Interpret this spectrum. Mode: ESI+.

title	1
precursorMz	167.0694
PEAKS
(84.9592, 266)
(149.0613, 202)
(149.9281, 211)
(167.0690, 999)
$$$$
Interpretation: Tentative composition C9H11O3+. Retention 1.2 min.

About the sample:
Sample origin: Homo sapiens
Acquired on: maXis
Preparation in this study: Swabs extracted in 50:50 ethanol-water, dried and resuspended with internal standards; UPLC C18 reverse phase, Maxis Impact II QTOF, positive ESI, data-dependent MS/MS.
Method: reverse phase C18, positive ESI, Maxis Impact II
Time: Week 12
Clinical group: healthy
Material: skin swab, upper back
Project: Lululemon clothes study
Keywords: clothes, beauty
MassIVE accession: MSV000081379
